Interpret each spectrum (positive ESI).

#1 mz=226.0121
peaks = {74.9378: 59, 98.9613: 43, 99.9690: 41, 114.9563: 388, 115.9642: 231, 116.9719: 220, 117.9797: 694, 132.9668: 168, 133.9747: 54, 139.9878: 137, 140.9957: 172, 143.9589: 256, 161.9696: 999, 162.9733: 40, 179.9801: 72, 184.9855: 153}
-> Likely inorganic or metal-containing ion. RT 6.1 min.

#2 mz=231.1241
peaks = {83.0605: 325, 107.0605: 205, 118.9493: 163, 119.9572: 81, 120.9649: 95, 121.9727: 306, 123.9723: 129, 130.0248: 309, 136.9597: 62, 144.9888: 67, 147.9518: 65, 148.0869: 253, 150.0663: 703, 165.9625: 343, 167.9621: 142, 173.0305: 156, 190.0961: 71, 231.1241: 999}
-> The ion is C12H15N4O+. This scan alone may not settle the call. RT 6.1 min.

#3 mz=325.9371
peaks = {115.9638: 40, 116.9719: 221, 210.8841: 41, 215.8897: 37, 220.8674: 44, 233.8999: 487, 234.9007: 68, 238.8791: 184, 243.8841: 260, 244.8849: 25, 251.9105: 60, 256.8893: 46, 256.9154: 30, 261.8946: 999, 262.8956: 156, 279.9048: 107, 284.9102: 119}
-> Likely inorganic or metal-containing ion. RT 6.2 min.

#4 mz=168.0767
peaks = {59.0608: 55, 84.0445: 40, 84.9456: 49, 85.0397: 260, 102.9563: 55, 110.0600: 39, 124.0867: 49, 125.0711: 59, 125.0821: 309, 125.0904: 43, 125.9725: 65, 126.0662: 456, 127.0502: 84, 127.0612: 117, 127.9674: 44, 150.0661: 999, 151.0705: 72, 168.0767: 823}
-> Precursor loses H2O to 150.0661, C2H2O to 126.0662. Main product ions: 150.0661 C7H8N3O+, 126.0662 C5H8N3O+. Ion C7H10N3O2+, likely [M+H]+ of C7H9N3O2; structure open. RT 6.3 min.

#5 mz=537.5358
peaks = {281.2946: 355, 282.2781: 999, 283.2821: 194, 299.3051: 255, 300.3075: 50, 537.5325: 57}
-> Tentatively N-[2-(hexadecanoylamino)ethyl]hexadecanamide, CCCCCCCCCCCCCCCC(=O)NCCNC(=O)CCCCCCCCCCCCCCC or a related isomer (C34H68N2O2, [M+H]+). RT 6.3 min.
Chance of each structure for C34H68N2O2 [M+H]+: N-[2-(hexadecanoylamino)ethyl]hexadecanamide, CCCCCCCCCCCCCCCC(=O)NCCNC(=O)CCCCCCCCCCCCCCC (68%) | none of these (32%)

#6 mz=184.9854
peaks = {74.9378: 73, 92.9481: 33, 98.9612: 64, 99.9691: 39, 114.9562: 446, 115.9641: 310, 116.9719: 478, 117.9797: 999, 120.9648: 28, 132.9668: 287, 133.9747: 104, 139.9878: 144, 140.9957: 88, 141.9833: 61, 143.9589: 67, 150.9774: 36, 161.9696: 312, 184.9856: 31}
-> Likely inorganic or metal-containing ion. RT 6.4 min.

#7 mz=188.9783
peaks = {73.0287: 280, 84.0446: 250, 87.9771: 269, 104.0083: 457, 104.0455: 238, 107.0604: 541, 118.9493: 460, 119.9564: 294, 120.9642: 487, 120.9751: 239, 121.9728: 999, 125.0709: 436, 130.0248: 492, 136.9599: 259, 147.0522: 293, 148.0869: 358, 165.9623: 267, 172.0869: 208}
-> Likely inorganic or metal-containing ion. This scan alone may not settle the call. RT 6.4 min.

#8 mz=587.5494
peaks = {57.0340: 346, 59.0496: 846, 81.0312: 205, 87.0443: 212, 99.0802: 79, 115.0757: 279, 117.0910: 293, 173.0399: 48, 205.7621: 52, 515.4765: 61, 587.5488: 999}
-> [M+Na]+ of C36H72N2O2; probably N-[2-(hexadecanoylamino)ethyl]octadecanamide, CCCCCCCCCCCCCCCCCC(=O)NCCNC(=O)CCCCCCCCCCCCCCC or a near isomer. This ion alone may not settle the call. RT 6.4 min.

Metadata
Organism or sample type: Homo sapiens
Acquired on: Q Exactive
Method: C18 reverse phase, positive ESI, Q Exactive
Time: day 4
Extract: ethanol-water (9:1)
Material: arm skin swab
